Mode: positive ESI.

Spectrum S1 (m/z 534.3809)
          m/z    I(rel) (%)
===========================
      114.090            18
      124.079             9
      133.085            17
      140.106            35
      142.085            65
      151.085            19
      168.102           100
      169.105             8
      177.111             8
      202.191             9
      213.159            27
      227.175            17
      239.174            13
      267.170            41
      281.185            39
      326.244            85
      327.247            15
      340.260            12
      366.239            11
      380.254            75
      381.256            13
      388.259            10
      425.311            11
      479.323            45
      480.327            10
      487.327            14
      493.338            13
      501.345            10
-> Candidate ion formulas, none certain: C31H52NO6+ (96% of fragment height). Eluted at 493 s.

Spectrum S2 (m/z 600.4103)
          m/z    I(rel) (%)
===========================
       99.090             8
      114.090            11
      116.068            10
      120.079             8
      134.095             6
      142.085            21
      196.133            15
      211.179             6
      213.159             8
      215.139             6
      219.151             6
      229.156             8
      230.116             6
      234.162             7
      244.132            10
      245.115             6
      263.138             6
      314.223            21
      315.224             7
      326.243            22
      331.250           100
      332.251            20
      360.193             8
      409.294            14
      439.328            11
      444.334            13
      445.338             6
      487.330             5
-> Fragments with one fitting formula: 116.068 C5H10NO2+, 99.090 C5H11N2+. Eluted at 412 s.

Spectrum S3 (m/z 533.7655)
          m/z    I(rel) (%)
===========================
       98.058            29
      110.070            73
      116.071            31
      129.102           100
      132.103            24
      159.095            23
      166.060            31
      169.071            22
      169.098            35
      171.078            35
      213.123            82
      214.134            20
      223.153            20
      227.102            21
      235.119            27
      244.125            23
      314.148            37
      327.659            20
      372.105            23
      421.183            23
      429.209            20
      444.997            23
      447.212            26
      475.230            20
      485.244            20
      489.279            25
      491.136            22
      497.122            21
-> Fragments with one fitting formula: 116.071 C5H10NO2+. Eluted at 222 s.

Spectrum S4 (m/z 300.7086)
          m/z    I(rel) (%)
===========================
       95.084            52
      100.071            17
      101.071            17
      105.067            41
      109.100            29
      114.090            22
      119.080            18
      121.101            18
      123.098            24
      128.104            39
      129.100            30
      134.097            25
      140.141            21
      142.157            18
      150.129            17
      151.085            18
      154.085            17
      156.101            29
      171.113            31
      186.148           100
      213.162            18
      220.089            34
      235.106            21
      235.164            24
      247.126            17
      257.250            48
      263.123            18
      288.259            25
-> Not annotated. Eluted at 411 s.

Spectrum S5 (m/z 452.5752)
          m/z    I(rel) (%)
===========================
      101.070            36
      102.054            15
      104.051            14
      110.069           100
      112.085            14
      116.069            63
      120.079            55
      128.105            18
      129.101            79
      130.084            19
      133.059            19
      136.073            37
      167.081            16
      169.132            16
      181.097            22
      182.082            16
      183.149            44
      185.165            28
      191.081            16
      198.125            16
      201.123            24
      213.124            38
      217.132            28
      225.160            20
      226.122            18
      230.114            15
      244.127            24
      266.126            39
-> Fragments with one fitting formula: 116.069 C5H10NO2+, 102.054 C4H8NO2+, 101.070 C4H9N2O+. Eluted at 257 s.

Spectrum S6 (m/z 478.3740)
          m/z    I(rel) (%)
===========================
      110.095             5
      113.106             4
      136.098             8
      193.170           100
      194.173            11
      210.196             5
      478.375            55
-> Unknown. Eluted at 375 s.

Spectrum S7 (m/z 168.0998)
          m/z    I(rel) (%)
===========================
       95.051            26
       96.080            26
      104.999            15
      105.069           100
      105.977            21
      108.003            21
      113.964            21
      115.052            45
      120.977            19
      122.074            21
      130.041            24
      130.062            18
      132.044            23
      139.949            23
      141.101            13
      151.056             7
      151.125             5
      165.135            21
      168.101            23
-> Composition C9H14NO2+; not identified further. Some main peaks are unassigned, so the spectrum may be mixed. Eluted at 433 s.

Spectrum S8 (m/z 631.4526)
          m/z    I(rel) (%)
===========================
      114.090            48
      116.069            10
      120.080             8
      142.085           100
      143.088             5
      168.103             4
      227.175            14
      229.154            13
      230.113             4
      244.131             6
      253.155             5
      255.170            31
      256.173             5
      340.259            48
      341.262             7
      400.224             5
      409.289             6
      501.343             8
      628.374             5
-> Fragments with one fitting formula: 120.080 C8H10N+, 116.069 C5H10NO2+. Eluted at 385 s.

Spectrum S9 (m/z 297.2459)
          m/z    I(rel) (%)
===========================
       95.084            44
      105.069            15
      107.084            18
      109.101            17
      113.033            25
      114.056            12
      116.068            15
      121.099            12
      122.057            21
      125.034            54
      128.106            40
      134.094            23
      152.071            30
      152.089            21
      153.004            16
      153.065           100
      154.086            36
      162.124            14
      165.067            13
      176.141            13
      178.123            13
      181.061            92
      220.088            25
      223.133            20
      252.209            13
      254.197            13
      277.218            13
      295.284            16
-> No confident match or formula. Eluted at 421 s.

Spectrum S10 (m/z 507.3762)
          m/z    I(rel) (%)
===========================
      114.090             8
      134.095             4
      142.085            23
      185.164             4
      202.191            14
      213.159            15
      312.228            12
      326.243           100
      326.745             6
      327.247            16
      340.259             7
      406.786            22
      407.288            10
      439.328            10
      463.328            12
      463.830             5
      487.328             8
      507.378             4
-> Candidate ion formulas, none certain: C29H51N2O5+ (79% of fragment height). Eluted at 413 s.

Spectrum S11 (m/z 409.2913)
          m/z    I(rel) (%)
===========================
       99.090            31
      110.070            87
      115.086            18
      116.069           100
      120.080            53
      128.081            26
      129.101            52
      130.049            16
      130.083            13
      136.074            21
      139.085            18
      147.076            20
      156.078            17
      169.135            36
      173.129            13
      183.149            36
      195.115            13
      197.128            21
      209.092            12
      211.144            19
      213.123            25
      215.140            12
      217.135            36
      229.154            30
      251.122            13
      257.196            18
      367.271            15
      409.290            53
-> Fragments with one fitting formula: 116.069 C5H10NO2+, 115.086 C5H11N2O+, 99.090 C5H11N2+. Eluted at 302 s.

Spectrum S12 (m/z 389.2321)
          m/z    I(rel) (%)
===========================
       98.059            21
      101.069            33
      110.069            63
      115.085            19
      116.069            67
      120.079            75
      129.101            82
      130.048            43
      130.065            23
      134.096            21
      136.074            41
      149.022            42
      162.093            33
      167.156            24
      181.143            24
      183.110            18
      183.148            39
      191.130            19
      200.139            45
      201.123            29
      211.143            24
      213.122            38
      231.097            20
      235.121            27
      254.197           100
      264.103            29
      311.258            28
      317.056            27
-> Fragments with one fitting formula: 116.069 C5H10NO2+, 115.085 C5H11N2O+, 101.069 C4H9N2O+. Eluted at 277 s.

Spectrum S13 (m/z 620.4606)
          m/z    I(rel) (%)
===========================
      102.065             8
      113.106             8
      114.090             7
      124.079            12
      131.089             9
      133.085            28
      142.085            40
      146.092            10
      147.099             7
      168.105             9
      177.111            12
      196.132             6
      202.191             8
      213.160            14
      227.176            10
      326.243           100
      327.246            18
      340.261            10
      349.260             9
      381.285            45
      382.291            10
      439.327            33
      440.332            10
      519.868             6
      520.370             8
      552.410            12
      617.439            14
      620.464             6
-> Fragments with one fitting formula: 113.106 C6H13N2+. Candidate ion formulas, none certain: C35H62N3O6+ (89% of fragment height). Eluted at 479 s.

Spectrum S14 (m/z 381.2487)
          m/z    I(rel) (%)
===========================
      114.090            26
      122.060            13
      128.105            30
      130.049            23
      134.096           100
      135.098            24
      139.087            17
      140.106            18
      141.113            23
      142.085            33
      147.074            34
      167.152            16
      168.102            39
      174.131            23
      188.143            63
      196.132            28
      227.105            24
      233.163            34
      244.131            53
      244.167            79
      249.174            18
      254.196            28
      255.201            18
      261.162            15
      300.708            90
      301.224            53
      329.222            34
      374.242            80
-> Fragments with one fitting formula: 139.087 C7H11N2O+, 134.096 C9H12N+. Eluted at 475 s.

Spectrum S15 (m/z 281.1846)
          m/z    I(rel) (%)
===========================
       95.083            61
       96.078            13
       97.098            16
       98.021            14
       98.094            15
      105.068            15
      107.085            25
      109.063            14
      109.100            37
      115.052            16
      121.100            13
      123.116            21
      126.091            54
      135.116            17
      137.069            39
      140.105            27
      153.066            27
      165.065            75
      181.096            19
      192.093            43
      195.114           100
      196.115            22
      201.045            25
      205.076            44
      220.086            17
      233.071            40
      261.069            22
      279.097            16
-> Fragments with one fitting formula: 107.085 C8H11+, 98.094 C6H12N+, 97.098 C7H13+. Candidate ion formulas, none certain: C15H25N2O3+ (67% of fragment height). Eluted at 399 s.

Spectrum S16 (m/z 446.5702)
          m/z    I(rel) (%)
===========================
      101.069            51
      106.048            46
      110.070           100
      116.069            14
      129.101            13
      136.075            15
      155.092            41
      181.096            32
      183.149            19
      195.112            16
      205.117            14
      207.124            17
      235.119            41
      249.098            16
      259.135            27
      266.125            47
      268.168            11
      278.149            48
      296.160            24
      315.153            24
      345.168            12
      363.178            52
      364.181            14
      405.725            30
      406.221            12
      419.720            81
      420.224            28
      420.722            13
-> Fragments with one fitting formula: 116.069 C5H10NO2+, 106.048 C3H8NO3+, 101.069 C4H9N2O+. Eluted at 225 s.

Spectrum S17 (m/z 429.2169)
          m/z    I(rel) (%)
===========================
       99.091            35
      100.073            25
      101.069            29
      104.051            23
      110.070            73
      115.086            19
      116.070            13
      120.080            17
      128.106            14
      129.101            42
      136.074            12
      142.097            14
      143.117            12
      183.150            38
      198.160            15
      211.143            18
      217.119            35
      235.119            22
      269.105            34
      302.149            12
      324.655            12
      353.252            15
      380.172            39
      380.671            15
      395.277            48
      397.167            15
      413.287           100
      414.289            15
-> Fragments with one fitting formula: 116.070 C5H10NO2+, 115.086 C5H11N2O+, 101.069 C4H9N2O+, 99.091 C5H11N2+. Eluted at 241 s.

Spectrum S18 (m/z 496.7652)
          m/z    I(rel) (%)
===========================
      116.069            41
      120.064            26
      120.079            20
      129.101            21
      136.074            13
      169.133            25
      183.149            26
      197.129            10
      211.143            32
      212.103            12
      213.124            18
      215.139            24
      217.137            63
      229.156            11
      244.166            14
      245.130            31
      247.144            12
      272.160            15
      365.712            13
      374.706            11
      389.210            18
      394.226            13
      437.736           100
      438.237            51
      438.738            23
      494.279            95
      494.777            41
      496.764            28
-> Fragments with one fitting formula: 120.064 C4H10NO3+, 116.069 C5H10NO2+. Eluted at 312 s.

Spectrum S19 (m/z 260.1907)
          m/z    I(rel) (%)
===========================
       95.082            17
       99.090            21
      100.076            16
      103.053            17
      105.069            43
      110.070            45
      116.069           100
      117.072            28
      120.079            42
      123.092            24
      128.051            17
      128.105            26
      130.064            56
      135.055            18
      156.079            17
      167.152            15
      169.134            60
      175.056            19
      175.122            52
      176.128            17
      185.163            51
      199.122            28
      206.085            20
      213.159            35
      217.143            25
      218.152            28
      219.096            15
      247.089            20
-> Fragments with one fitting formula: 99.090 C5H11N2+. Eluted at 295 s.

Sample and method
Sample origin: Xenorhabdus
Mass spectrometer: impact
Preparation in this study: Bacterial culture extracts analysed by UPLC-HRMS on a Bruker impact QTOF instrument.
Project: Xenorhabdus Photorhabdus GoetheUni
